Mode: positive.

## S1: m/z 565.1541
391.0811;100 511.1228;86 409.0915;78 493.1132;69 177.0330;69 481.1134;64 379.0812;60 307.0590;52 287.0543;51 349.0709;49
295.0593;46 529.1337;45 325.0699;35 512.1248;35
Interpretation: Mass differences fit 2 H2O to 529.1337, 3 H2O to 511.1228. Main product ions: 511.1228 C26H23O11+, 493.1132 C26H21O10+, 481.1134 C25H21O10+, 307.0590 C18H11O5+. The ion is C26H29O14+. Confidence 1.00. RT = 2.6 min

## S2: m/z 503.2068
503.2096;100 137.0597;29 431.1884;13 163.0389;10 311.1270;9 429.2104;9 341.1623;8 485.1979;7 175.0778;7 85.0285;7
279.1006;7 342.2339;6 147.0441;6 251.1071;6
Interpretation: Mass differences fit H2O to 485.1979. Ion formula probably C24H33NNaO9+. The selected precursor is its M+1 isotope peak. Confidence 0.64. RT = 2.5 min

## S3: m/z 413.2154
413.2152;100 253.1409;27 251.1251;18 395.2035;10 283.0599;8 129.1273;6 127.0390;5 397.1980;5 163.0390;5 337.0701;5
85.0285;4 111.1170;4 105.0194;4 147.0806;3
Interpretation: Mass differences fit H2O to 395.2035. By mass alone: 111.1170 C8H15+, 85.0285 C4H5O2+. No formula scored well. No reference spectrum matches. RT = 2.5 min

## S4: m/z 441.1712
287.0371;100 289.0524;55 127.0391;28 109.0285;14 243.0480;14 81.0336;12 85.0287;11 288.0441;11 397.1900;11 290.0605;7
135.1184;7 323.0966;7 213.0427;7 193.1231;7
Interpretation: By mass alone: 109.0285 C6H5O2+, 85.0287 C4H5O2+. No formula scored well. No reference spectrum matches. RT = 2.5 min

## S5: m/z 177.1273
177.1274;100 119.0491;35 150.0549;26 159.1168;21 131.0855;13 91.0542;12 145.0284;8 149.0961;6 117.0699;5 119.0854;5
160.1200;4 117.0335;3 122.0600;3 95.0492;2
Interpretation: Mass differences fit H2O to 159.1168, C2H4 to 149.0961, C2H6O to 131.0855. Fragments: 159.1168 C12H15+, 131.0855 C10H11+, 119.0491 C8H7O+. C12H17O+; most likely C12H16O as [M+H]+. No structure assigned. Confidence 0.81. RT = 2.7 min

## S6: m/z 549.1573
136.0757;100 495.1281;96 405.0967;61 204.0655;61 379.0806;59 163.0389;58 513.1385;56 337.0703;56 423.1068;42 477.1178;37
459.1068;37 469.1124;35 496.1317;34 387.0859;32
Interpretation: Mass differences fit 2 H2O to 513.1385, 3 H2O to 495.1281. Fragments: 495.1281 C26H23O10+, 405.0967 C23H17O7+. C26H29O13+; most likely C26H28O13 as [M+H]+. No structure assigned. Class: Flavonoids. Confidence 0.98. RT = 2.6 min.
Candidates for C26H28O13 [M+H]+, with the chance of each: 0.07 CC1OC(c2c(O)c(C3OCC(O)C(O)C3O)c3oc(-c4ccc(O)cc4)cc(=O)c3c2O)C(O)C(O)C1O (in silico); 0.03 CC1OC(c2c(O)c(C3OCC(O)C(O)C3O)c(O)c3c(=O)cc(-c4ccc(O)cc4)oc23)C(O)C(O)C1O (in silico); 0.90 something else

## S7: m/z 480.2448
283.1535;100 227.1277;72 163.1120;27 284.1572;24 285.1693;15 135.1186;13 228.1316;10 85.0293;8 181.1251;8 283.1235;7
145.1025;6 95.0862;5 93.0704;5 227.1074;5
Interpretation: Fragments: 283.1535 C15H23O5+, 227.1277 C12H19O4+, 163.1120 C11H15O+. Ion formula probably C21H38NO11+. Confidence 0.51. RT = 2.7 min

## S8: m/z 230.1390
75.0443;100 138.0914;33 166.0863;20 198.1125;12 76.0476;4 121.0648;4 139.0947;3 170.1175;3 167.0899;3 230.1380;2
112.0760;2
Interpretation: Mass differences fit CH4O to 198.1125. Assigned ions: 166.0863 C9H12NO2+, 138.0914 C8H12NO+, 75.0443 C3H7O2+. C11H20NO4+; most likely C11H19NO4 as [M+H]+. No structure assigned. Confidence 0.76. RT = 2.6 min

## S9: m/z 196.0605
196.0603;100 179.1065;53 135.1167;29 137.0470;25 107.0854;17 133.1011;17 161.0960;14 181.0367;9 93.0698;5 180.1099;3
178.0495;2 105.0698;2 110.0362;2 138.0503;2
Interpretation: Fragments: 178.0495 C9H8NO3+, 105.0698 C8H9+, 93.0698 C7H9+. C9H10NO4+; most likely C9H9NO4 as [M+H]+. No structure assigned. Some main peaks are unassigned, so the spectrum may be mixed. RT = 2.5 min

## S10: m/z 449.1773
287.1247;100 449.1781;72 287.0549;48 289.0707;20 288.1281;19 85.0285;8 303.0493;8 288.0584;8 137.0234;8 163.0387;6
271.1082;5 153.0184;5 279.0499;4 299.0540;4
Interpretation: Mass differences fit C6H10O5 to 287.1247. C21H30NaO9+; most likely C21H30O9 as [M+Na]+. No structure assigned. A better scan would help confirm this. Confidence 0.86. RT = 2.5 min

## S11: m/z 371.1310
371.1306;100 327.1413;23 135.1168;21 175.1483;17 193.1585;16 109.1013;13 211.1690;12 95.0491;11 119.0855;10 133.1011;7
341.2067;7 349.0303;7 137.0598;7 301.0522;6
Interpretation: Mass differences fit CO2 to 327.1413. By mass alone: 135.1168 C10H15+, 119.0855 C9H11+, 109.1013 C8H13+. No formula scored well. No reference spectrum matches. RT = 2.7 min

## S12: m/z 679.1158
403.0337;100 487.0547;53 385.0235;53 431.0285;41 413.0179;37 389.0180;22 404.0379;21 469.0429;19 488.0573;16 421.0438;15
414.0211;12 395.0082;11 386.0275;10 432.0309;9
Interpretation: No formula scored well. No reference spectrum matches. RT = 2.7 min

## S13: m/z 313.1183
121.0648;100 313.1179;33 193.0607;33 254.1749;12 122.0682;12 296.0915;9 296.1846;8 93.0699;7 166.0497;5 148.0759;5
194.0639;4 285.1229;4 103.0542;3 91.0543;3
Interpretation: C17H17N2O4+; most likely C17H16N2O4 as [M+H]+. No structure assigned. A better scan would help confirm this. Confidence 0.81. RT = 2.6 min.
Candidates, with the chance of each: 0.09 O=C1COc2cc(C(=O)NC3CCCc4occc43)ccc2N1 as [M+H]+; 0.04 Miraxanthin-III, O=C(O)C1=CC(=CC=NCCc2ccc(O)cc2)CC(C(=O)O)N1 as [M+H-H2O]+; 0.03 O=C(C=Cc1ccc([N+](=O)[O-])cc1)NCCc1ccc(O)cc1 as [M+H]+; 0.84 something else

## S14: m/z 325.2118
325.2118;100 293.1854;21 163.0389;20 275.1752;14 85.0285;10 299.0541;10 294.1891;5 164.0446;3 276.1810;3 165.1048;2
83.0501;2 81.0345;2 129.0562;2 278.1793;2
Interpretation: Mass differences fit CH4O to 293.1854. Fragments: 293.1854 C16H25N2O3+, 275.1752 C16H23N2O2+, 163.0389 C9H7O3+. Ion formula probably C17H29N2O4+. Confidence 0.65. RT = 2.7 min

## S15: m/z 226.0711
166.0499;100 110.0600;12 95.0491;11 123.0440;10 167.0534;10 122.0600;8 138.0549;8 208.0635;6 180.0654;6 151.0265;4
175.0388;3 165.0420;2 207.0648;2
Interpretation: Mass differences fit C2H4O2 to 166.0499. [M+H]+ of C10H11NO5; best candidate, uncertain: HDMBOA, COc1ccc2c(c1)OC(O)C(=O)N2OC. Confidence 0.65. RT = 2.4 min.
Candidates for C10H11NO5 [M+H]+, with the chance of each: 0.65 HDMBOA, COc1ccc2c(c1)OC(O)C(=O)N2OC; 0.04 4-hydroxy-2,7-dimethoxy-1,4-benzoxazin-3-one, COc1ccc2c(c1)OC(OC)C(=O)N2O; 0.03 COC(=O)C(=O)Nc1cc(OC)ccc1O (in silico); 0.28 something else

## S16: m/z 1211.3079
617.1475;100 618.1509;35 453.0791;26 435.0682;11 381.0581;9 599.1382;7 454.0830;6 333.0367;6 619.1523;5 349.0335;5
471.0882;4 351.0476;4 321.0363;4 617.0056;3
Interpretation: Main product ions: 435.0682 C21H16NaO9+, 381.0581 C18H14NaO8+, 351.0476 C17H12NaO7+, 333.0367 C17H10NaO6+. The ion is C54H60NaO30+. Some main peaks are unassigned, so the spectrum may be mixed. RT = 2.8 min

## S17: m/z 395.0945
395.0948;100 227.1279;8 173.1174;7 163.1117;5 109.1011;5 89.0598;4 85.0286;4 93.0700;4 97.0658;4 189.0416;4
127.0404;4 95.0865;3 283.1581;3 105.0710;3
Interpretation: Main product ions: 227.1279 C12H19O4+, 173.1174 C9H17O3+, 163.1117 C11H15O+, 109.1011 C8H13+. Ion formula probably C16H20NaO10+. Confidence 0.60. RT = 2.7 min

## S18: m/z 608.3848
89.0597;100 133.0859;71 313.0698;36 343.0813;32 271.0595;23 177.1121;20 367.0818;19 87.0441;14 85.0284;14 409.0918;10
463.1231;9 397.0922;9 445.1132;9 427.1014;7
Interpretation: Main product ions: 177.1121 C8H17O4+, 89.0597 C4H9O2+, 87.0441 C4H7O2+. [M+NH4]+ of C26H54O14, probably HO-PEG13-OH, OCCOCCOCCOCCOCCOCCOCCOCCOCCOCCOCCOCCOCCO. Class: Organooxygen compounds. Confidence 0.85. RT = 2.5 min.
Candidates for C26H54O14 [M+NH4]+, with the chance of each: 0.85 HO-PEG13-OH, OCCOCCOCCOCCOCCOCCOCCOCCOCCOCCOCCOCCOCCO; 0.15 something else

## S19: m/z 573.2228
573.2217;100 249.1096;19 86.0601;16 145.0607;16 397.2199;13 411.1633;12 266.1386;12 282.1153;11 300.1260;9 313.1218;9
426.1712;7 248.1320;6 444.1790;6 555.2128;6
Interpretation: Mass differences fit H2O to 555.2128, C5H7NO3 to 444.1790. By mass alone: 145.0607 C5H9N2O3+, 86.0601 C4H8NO+. Candidate ion formulas, none certain: C24H37N4O10S+, score 0.15. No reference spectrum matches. RT = 2.5 min

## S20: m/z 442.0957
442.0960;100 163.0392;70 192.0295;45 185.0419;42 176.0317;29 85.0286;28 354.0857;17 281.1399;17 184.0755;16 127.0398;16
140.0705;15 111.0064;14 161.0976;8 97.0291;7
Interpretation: Peaks explained: 192.0295 C9H6NO4+, 163.0392 C9H7O3+. Ion formula probably C16H21NNaO12+. Confidence 0.59. RT = 2.6 min

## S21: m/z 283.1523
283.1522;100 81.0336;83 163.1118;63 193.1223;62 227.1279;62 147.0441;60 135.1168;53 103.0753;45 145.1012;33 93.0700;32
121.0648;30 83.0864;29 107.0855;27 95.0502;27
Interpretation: Ion formula probably C15H23O5+. A better scan would help confirm this. Confidence 0.84. RT = 2.4 min.
Candidates for C15H22O5 [M+H]+, with the chance of each: 0.19 artemisinin, CC1CCC2C(C)C(=O)OC3OC4(C)CCC1C32OO4; 0.04 COC(=O)C1(C(=O)OC)CC(C)C2C(=O)CCCCC21; 0.03 COC(=O)C1(C(=O)OC)CC(C)(C)C2C(=O)CCCC21; 0.74 something else

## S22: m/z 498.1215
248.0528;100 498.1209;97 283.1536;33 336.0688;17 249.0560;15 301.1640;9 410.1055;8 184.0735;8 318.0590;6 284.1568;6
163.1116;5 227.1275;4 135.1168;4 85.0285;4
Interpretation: Mass differences fit C6H10O5 to 336.0688. Ion formula probably C19H25NNaO13+. Confidence 0.51. RT = 2.5 min

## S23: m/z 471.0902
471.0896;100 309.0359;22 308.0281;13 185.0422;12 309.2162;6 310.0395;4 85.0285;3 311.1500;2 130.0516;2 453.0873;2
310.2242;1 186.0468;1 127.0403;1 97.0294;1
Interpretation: Mass differences fit C6H10O5 to 309.0359. Fragment formulas: 309.0359 C15H10NaO6+, 185.0422 C6H10NaO5+, 85.0285 C4H5O2+. [M+Na]+ of C21H20O11; probably Kaempferol-3-O-glucoside, O=c1c(OC2OC(CO)C(O)C(O)C2O)c(-c2ccc(O)cc2)oc2cc(O)cc(O)c12 or a near isomer. Confidence 0.79. RT = 2.8 min.
Candidates for C21H20O11 [M+Na]+, with the chance of each: 0.79 Kaempferol-3-O-glucoside, O=c1c(OC2OC(CO)C(O)C(O)C2O)c(-c2ccc(O)cc2)oc2cc(O)cc(O)c12; 0.04 kaempferol 3-O-glucofuranoside, O=c1c(OC2OC(C(O)CO)C(O)C2O)c(-c2ccc(O)cc2)oc2cc(O)cc(O)c12; 0.17 something else

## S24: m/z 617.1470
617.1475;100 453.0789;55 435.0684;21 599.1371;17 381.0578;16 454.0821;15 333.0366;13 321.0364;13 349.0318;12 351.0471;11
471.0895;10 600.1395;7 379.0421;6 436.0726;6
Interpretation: Mass differences fit H2O to 599.1371, C6H10O4 to 471.0895. Assigned ions: 599.1371 C27H28NaO14+, 453.0789 C21H18NaO10+, 435.0684 C21H16NaO9+, 381.0578 C18H14NaO8+. [M+Na]+ of C27H30O15; probably 2''-O-rhamnosylisoorietin, CC1OC(OC2C(c3c(O)cc4oc(-c5ccc(O)c(O)c5)cc(=O)c4c3O)OC(CO)C(O)C2O)C(O)C(O)C1O or a near isomer. Confidence 0.85. RT = 2.7 min.
Candidates for C27H30O15 [M+Na]+, with the chance of each: 0.33 2''-O-rhamnosylisoorietin, CC1OC(OC2C(c3c(O)cc4oc(-c5ccc(O)c(O)c5)cc(=O)c4c3O)OC(CO)C(O)C2O)C(O)C(O)C1O; 0.04 Orientin 2''-O-rhamnoside, CC1OC(OC2C(c3c(O)cc(O)c4c(=O)cc(-c5ccc(O)c(O)c5)oc34)OC(CO)C(O)C2O)C(O)C(O)C1O; 0.63 something else

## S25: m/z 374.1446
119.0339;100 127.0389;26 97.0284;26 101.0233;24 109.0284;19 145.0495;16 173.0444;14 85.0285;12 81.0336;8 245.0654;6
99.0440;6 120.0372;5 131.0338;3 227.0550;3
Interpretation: Assigned ions: 127.0389 C6H7O3+, 119.0339 C4H7O4+. C16H24NO9+; most likely C16H20O9 as [M+NH4]+. No structure assigned. Confidence 0.88. RT = 2.8 min.
Candidates for C16H20O9 [M+NH4]+, with the chance of each: 0.16 COC(=O)CC(=O)OCC1OC(Oc2ccccc2)C(O)C(O)C1O (in silico); 0.84 something else

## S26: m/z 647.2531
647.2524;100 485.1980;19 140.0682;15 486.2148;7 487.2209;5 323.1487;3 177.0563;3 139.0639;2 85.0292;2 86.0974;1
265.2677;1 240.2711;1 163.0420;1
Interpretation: Mass differences fit C6H10O5 to 485.1980, C12H20O10 to 323.1487. Ion formula probably C27H44NaO16+. A better scan would help confirm this. RT = 2.6 min

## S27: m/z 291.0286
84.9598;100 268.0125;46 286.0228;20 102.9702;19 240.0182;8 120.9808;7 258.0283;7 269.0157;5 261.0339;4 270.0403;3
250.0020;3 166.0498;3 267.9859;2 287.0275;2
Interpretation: Probably not a sample metabolite as such: calcium adduct ion, CaC11H11N2O5+. Confidence 0.65. RT = 2.6 min

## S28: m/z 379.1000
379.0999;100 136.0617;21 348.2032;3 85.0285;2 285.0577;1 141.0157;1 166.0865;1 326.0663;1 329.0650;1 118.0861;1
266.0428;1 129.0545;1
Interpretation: Ion formula probably C16H20NaO9+. Another ion of the same compound would help confirm this. RT = 2.8 min

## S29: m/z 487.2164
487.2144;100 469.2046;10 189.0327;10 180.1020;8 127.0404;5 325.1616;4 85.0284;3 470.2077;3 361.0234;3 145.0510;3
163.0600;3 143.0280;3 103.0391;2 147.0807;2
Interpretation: Mass differences fit H2O to 469.2046. C21H36NaO11+; most likely C21H36O11 as [M+Na]+. No structure assigned. A better scan would help confirm this. Confidence 0.84. RT = 2.6 min

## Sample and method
Organism or sample type: Zea mays with Bacillus subtilis
Mass spectrometer: Q-Exactive
Preparation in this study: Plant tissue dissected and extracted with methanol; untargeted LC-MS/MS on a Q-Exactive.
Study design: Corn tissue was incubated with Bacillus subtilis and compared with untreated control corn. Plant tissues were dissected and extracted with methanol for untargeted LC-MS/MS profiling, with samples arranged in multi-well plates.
Treatment: Bacillus subtilis inoculation
Material: corn plant tissue
Extract: methanol
Title: Corn-Bacillus Interaction V
